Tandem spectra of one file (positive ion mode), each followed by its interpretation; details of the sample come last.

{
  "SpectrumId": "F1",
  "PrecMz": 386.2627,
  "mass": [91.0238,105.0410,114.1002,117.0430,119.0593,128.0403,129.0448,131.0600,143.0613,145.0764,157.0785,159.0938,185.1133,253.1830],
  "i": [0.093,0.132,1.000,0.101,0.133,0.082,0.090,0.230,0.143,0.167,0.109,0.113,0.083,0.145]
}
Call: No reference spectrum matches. No formula scored well. Small ions: 145.0764 C9H9N2+, 131.0600 C8H7N2+, 129.0448 C8H5N2+. RT 0.7 min.

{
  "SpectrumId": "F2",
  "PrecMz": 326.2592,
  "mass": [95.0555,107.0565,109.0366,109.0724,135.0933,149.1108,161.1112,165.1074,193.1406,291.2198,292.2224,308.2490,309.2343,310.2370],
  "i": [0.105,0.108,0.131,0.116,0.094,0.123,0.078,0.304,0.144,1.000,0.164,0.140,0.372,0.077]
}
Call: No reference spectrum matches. No formula scored well. Losses from the precursor: H2O to 308.2490. RT 1.1 min.

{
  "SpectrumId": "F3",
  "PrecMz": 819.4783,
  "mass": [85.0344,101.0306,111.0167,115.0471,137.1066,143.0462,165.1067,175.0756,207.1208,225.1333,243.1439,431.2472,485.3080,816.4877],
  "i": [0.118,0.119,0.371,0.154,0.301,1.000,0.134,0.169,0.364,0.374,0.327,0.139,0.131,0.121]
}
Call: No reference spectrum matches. No formula scored well. RT 2.9 min.

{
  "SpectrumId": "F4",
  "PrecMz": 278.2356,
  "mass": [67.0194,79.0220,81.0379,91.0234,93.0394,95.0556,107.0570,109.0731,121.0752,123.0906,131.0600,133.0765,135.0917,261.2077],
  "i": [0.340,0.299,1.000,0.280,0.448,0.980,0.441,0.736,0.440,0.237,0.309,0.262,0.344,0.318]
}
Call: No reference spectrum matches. No formula scored well. Losses from the precursor: NH3 to 261.2077. Small ions: 135.0917 C8H11N2+, 133.0765 C8H9N2+. RT 3.2 min.

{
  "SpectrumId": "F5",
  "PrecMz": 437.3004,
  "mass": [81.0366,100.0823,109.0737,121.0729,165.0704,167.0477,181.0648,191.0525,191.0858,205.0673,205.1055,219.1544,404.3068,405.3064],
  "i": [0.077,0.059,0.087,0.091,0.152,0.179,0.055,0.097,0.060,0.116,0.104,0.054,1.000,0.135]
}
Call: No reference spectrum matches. No formula scored well. Small ions: 165.0704 C13H9+. RT 4.5 min.

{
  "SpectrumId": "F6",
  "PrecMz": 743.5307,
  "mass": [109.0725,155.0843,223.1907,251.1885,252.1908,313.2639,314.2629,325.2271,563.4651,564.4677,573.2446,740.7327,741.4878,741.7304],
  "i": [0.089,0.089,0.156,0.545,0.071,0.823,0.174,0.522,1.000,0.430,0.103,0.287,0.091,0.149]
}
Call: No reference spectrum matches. No formula scored well. Losses from the precursor: C6H12O6 to 563.4651. RT 6.1 min.

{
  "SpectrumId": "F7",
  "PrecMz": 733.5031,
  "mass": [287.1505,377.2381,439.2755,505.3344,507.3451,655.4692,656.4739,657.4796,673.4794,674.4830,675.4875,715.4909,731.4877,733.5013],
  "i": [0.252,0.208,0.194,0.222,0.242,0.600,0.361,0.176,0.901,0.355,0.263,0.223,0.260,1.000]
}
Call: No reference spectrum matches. No formula scored well. Losses from the precursor: H2O to 715.4909, C2H4O2 to 673.4794. RT 6.3 min.

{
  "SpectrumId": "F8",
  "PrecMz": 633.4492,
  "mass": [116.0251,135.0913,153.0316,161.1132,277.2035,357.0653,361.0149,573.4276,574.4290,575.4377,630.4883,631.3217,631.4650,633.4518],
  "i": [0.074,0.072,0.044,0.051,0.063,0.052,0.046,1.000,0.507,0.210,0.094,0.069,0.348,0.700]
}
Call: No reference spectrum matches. No formula scored well. Losses from the precursor: C2H4O2 to 573.4276. Small ions: 135.0913 C8H11N2+. RT 6.8 min.

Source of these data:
Organism: Lyngbya sp.
Mass spectrometer: impact HD
Extract: dichloromethane-methanol (2:1)
Shrimp association: shrimp
Latitude and longitude as deposited: 4.27 S, 152.34 E
Material: cyanobacterial biomass
Setting: Papua New Guinea
Project: Moorena bouillonii extracts
Keywords: Cyanobacterium, Moorena bouillonii
